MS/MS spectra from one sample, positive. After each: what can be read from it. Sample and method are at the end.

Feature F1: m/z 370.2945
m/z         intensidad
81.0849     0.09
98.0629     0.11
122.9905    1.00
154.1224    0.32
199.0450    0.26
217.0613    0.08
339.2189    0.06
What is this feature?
Tentative composition C21H40NO4+. This scan alone may not settle the call. Some main peaks are unassigned, so the spectrum may be mixed. Retention time: 75 s.

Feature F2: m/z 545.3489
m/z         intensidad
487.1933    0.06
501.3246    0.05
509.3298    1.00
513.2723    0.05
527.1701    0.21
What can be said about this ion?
Tentative composition C29H53O7S+. Retention time: 307 s.
Fragment ions: 509.3298 C29H49O5S+ (loss of 2 H2O); 501.3246 C27H49O6S+ (loss of C2H4O)

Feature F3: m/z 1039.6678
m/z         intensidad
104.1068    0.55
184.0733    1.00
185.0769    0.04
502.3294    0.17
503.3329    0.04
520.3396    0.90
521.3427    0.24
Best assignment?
Tentative composition C52H101N2O14P2+. Class: Glycerophospholipids. Retention time: 404 s.
Fragment ions: 184.0733 C5H15NO4P+; 104.1068 C5H14NO+

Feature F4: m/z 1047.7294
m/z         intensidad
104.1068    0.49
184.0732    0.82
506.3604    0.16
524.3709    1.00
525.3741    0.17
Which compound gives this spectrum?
The ion is C52H109N2O14P2+. Class: Glycerophospholipids. Retention time: 537 s.
Fragment ions: 184.0732 C5H15NO4P+; 104.1068 C5H14NO+

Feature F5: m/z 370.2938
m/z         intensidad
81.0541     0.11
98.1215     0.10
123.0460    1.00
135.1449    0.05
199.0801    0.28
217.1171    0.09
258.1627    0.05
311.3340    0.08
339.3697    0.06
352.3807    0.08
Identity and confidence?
Tentative composition C21H40NO4+. Some main peaks are unassigned, so the spectrum may be mixed. Retention time: 606 s.

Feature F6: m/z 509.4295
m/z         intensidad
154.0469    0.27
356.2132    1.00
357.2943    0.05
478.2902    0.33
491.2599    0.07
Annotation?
Tentative composition C30H57N2O4+. This scan alone may not settle the call. Some main peaks are unassigned, so the spectrum may be mixed. Retention time: 665 s.

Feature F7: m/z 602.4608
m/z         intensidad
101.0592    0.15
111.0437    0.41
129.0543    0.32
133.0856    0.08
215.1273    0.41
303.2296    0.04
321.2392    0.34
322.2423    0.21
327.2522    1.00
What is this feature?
Ion C33H64NO8+, likely [M+NH4]+ of C33H60O8; structure open. Class: Fatty Acyls. Retention time: 705 s.
Fragment ions: 327.2522 C19H35O4+; 215.1273 C11H19O4+; 129.0543 C6H9O3+; 111.0437 C6H7O2+; 101.0592 C5H9O2+

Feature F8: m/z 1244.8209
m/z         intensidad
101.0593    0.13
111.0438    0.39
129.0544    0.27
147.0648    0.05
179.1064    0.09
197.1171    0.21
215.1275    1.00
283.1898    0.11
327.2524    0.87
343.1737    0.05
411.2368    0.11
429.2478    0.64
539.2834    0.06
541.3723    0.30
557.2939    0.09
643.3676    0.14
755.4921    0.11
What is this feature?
Fragments with one fitting formula: 129.0544 C6H9O3+, 111.0438 C6H7O2+. Retention time: 745 s.

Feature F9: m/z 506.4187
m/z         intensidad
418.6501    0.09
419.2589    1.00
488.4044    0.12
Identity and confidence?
Tentative composition C31H56NO4+. This scan alone may not settle the call. Some main peaks are unassigned, so the spectrum may be mixed. Retention time: 816 s.

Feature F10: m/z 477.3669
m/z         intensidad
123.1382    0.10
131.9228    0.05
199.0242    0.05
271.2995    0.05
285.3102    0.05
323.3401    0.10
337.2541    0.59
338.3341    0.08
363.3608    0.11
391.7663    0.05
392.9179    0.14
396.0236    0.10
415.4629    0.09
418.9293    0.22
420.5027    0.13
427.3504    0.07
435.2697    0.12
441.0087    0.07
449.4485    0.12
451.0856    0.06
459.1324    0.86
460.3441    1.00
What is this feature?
Tentative composition C28H49N2O4+. Retention time: 868 s.

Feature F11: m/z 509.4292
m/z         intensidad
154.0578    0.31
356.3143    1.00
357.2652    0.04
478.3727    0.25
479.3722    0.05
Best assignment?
Tentative composition C30H57N2O4+. Retention time: 883 s.
Fragment ions: 356.3143 C21H42NO3+
Structure candidates for C30H56N2O4 [M+H]+, most likely first: 43% Bis(1,2,2,6,6-pentamethyl-4-piperidyl) sebacate, CN1C(C)(C)CC(OC(=O)CCCCCCCCC(=O)OC2CC(C)(C)N(C)C(C)(C)C2)CC1(C)C; 57% none of these

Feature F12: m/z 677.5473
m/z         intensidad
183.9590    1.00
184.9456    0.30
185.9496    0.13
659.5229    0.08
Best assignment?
Reads as inorganic or metal-containing ion. Retention time: 937 s.

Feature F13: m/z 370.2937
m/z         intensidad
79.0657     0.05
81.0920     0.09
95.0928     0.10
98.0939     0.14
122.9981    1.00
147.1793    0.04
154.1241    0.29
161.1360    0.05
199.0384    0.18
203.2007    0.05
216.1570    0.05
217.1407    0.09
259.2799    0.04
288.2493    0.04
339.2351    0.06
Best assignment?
Tentative composition C21H40NO4+. Retention time: 1005 s.

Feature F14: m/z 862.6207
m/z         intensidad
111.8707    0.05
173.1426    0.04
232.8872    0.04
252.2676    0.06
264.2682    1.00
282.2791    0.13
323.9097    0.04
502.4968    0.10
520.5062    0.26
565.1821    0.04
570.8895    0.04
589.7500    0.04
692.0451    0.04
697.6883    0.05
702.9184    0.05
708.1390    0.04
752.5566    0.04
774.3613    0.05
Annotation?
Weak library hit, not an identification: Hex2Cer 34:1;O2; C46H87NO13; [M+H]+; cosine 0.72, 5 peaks. Retention time: 1079 s.

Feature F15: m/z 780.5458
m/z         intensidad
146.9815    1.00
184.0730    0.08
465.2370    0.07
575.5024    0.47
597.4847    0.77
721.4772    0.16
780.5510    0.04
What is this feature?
Ion C42H80NNaO8P+, likely [M+Na]+ of C42H80NO8P; structure open. Class: Glycerophospholipids. Retention time: 1125 s.
Fragment ions: 780.5510 precursor; 721.4772 C39H71NaO8P+ (loss of C3H9N); 465.2370 C23H39NaO6P+; 146.9815 C2H5NaO4P+

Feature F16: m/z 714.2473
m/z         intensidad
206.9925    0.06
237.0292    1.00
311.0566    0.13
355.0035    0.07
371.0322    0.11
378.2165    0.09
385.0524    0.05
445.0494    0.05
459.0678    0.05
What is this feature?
Tentative formulas, best first: C34H40N3O14+ (92% of fragment height). Retention time: 1259 s.

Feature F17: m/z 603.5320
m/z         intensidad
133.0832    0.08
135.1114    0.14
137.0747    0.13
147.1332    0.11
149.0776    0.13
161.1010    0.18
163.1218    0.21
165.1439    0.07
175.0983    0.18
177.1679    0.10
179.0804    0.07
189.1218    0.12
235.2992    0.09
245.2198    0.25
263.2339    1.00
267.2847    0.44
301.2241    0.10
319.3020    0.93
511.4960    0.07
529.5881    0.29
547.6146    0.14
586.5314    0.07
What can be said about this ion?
Tentative composition C39H71O4+. Retention time: 1259 s.

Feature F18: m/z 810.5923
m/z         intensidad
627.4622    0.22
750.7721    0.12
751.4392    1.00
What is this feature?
Tentative composition C44H86NNaO8P+. This scan alone may not settle the call. Some main peaks are unassigned, so the spectrum may be mixed. Retention time: 1305 s.

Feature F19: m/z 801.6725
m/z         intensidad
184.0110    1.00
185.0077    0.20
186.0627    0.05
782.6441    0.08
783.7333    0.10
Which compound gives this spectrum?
Tentative composition C46H92N2O6P+. The selected precursor is its M+2 isotope peak. Retention time: 1343 s.

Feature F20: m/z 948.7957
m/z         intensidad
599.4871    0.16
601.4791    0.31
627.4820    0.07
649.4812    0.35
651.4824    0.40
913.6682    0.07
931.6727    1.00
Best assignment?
Tentative composition C61H106NO6+. Class: Glycerolipids. Retention time: 1614 s.
Fragment ions: 651.4824 C41H65NO5+•; 649.4812 C42H65O5+; 601.4791 C38H65O5+; 599.4871 C38H65NO4+•

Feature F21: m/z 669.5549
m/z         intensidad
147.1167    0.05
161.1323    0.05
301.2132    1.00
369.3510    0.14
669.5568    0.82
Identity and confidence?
A weak lead: CE 18:3, C45H74O2, [M+Na]+. Retention time: 1664 s.
Fragment ions: 669.5568 precursor; 369.3510 C27H45+; 301.2132 C18H30NaO2+; 161.1323 C12H17+; 147.1167 C11H15+

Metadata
Species: Homo sapiens
MS platform: LTQ Velos ETD
Study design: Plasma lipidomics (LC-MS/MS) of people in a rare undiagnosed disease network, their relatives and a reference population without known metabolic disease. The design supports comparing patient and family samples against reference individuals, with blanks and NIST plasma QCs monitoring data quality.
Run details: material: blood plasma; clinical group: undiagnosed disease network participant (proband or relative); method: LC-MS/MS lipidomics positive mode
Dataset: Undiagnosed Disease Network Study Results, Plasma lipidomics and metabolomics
